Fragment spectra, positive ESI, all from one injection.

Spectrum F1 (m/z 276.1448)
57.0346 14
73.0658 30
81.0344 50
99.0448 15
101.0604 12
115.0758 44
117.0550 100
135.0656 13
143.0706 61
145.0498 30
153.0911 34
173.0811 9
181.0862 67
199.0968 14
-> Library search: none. Ranked ion formulas (unconfirmed): C12H22NO6+ (score 0.39, explains 81%). Losses from the precursor: C8H13NO5 to 73.0658. Small ions: 117.0550 C5H9O3+, 115.0758 C6H11O2+, 101.0604 C5H9O2+, 99.0448 C5H7O2+, 81.0344 C5H5O+. Retention 4.5 min.

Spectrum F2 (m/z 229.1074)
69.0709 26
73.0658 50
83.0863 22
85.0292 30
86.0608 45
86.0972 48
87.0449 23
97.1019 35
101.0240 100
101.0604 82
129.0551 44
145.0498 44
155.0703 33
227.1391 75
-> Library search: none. No confident formula. Small ions: 129.0551 C6H9O3+, 101.0604 C5H9O2+, 101.0240 C4H5O3+, 97.1019 C7H13+, 87.0449 C4H7O2+, 86.0972 C5H12N+, 86.0608 C4H8NO+, 85.0292 C4H5O2+, 83.0863 C6H11+, 73.0658 C4H9O+. Commonly read as 86.0972 (leucine or isoleucine immonium), though other structures fit. Retention 4.6 min.

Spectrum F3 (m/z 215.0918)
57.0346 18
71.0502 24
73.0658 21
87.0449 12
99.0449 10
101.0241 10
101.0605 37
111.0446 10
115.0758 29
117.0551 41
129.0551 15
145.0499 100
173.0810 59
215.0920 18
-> Ion formula probably C10H15O5+. Estimated probability 0.83. Retention 4.6 min.
Peaks: 57.0346: C3H5O+; 71.0502: C4H7O+; 73.0658: C4H9O+; 87.0449: C4H7O2+; 99.0449: C5H7O2+; 101.0241: C4H5O3+; 101.0605: C5H9O2+; 111.0446: C6H7O2+; 115.0758: C6H11O2+; 117.0551: C5H9O3+; 129.0551: C6H9O3+; 145.0499: C6H9O4+; 173.0810: C8H13O4+; 215.0920: C10H15O5+ precursor

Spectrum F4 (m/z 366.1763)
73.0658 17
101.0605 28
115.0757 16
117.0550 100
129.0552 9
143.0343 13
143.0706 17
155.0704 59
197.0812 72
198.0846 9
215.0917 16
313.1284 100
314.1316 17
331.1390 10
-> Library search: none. Ranked ion formulas (unconfirmed): C15H28NO9+ (score 0.62, explains 92%); C16H32NO4S2+ (score 0.10, explains 88%). If right, neutral C15H24O9, [M+NH4]+. Assuming C15H28NO9+: assigned ions: 331.1390 C15H23O8+, 313.1284 C15H21O7+, 215.0917 C10H15O5+, 197.0812 C10H13O4+, 155.0704 C8H11O3+, 143.0343 C6H7O4+, 129.0552 C6H9O3+, 117.0550 C5H9O3+, 115.0757 C6H11O2+, 101.0605 C5H9O2+, 73.0658 C4H9O+. Retention 4.5 min.

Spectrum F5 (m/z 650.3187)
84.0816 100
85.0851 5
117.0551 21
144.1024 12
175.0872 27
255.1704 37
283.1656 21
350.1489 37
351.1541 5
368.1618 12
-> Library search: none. No confident formula. Small ions: 144.1024 C7H14NO2+, 117.0551 C5H9O3+, 84.0816 C5H10N+. Commonly read as 84.0816 (lysine or pipecolate immonium), though other structures fit. Retention 4.5 min.

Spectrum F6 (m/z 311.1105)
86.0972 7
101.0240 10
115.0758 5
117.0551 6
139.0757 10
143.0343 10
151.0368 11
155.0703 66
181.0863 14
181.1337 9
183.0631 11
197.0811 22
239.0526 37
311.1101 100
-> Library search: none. No confident formula. Small ions: 117.0551 C5H9O3+, 115.0758 C6H11O2+, 101.0240 C4H5O3+, 86.0972 C5H12N+. Retention 4.5 min.

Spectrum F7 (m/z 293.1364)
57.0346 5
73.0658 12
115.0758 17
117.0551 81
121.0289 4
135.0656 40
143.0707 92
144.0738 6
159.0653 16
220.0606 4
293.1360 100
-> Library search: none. No confident formula. Small ions: 117.0551 C5H9O3+, 115.0758 C6H11O2+, 73.0658 C4H9O+. Retention 4.5 min.

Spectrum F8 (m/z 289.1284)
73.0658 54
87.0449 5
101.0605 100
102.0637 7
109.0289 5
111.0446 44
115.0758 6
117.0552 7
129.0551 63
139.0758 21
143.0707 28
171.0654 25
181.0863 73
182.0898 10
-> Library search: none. Ranked ion formulas (unconfirmed): C13H21O7+ (score 0.89, explains 75%); C14H17N4O3+ (score 0.10, explains 71%). If right, neutral C13H20O7, [M+H]+. Assuming C13H21O7+: peaks explained: 181.0863 C10H13O3+, 171.0654 C8H11O4+, 139.0758 C8H11O2+, 129.0551 C6H9O3+, 117.0552 C5H9O3+, 115.0758 C6H11O2+, 111.0446 C6H7O2+, 109.0289 C6H5O2+, 101.0605 C5H9O2+, 87.0449 C4H7O2+, 73.0658 C4H9O+. Retention 4.6 min.

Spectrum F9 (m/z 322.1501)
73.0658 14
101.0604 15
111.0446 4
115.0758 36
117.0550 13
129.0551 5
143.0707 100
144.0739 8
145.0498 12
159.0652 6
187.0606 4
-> Ion formula probably C13H24NO8+. Estimated probability 0.55. Retention 4.6 min.
Peaks: 73.0658: C4H9O+; 101.0604: C5H9O2+; 111.0446: C6H7O2+; 115.0758: C6H11O2+; 117.0550: C5H9O3+; 129.0551: C6H9O3+; 145.0498: C6H9O4+; 159.0652: C7H11O4+; 187.0606: C8H11O5+

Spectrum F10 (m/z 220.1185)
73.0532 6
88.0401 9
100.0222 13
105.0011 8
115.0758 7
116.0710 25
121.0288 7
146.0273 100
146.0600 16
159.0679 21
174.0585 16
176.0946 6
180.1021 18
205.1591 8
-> Ion formula probably C9H18NO5+. A better scan would help confirm this. Much of the strong signal is not assigned to this ion. Retention 4.5 min.

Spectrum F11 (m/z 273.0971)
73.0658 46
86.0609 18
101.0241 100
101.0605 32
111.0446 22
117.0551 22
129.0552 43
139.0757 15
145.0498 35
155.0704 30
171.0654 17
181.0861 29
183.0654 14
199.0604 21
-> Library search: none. No confident formula. Losses from the precursor: C6H10O5 to 111.0446. Small ions: 129.0552 C6H9O3+, 117.0551 C5H9O3+, 111.0446 C6H7O2+, 101.0605 C5H9O2+, 101.0241 C4H5O3+, 86.0609 C4H8NO+. Retention 4.5 min.

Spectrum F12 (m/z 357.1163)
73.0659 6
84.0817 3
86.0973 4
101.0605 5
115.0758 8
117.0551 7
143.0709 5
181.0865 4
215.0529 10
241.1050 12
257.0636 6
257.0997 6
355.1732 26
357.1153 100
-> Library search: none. No confident formula. Small ions: 117.0551 C5H9O3+, 115.0758 C6H11O2+, 101.0605 C5H9O2+, 86.0973 C5H12N+, 84.0817 C5H10N+. Commonly read as 86.0973 (leucine or isoleucine immonium), though other structures fit. Retention 4.5 min.

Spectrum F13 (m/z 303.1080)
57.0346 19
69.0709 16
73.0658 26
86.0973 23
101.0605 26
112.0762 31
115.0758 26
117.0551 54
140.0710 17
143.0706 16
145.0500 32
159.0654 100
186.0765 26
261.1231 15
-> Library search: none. Ranked ion formulas (unconfirmed): C14H15N4O4+ (score 0.32, explains 84%). Small ions: 140.0710 C7H10NO2+, 117.0551 C5H9O3+, 115.0758 C6H11O2+, 112.0762 C6H10NO+, 101.0605 C5H9O2+, 86.0973 C5H12N+, 73.0658 C4H9O+. Commonly read as 86.0973 (leucine or isoleucine immonium), though other structures fit. Retention 4.6 min.

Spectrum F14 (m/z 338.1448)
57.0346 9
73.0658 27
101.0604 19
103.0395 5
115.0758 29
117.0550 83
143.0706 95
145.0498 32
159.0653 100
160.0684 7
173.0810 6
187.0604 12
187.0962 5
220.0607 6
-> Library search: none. Ranked ion formulas (unconfirmed): C13H24NO9+ (score 0.70, explains 90%). Assuming C13H24NO9+: peaks explained: 220.0607 C11H10NO4+, 187.0962 C9H15O4+, 187.0604 C8H11O5+, 173.0810 C8H13O4+, 159.0653 C7H11O4+, 145.0498 C6H9O4+, 117.0550 C5H9O3+, 115.0758 C6H11O2+, 103.0395 C4H7O3+, 101.0604 C5H9O2+, 73.0658 C4H9O+, 57.0346 C3H5O+. Retention 4.6 min.

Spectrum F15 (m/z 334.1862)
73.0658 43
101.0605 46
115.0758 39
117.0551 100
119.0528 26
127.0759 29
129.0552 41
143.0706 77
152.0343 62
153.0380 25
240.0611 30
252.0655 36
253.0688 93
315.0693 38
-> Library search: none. No confident formula. Small ions: 129.0552 C6H9O3+, 127.0759 C7H11O2+, 117.0551 C5H9O3+, 115.0758 C6H11O2+, 101.0605 C5H9O2+, 73.0658 C4H9O+. Retention 4.5 min.

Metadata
Sample origin: Fusarium fujikuroi
Mass spectrometer: Q Exactive
Medium: high-nitrogen ICI medium (60 mM NH4NO3)
Treatment: unconditioned medium control
Material: culture extract
Dataset: Fusarium
Keywords: Co-Culture 10% ICI 100% ICI
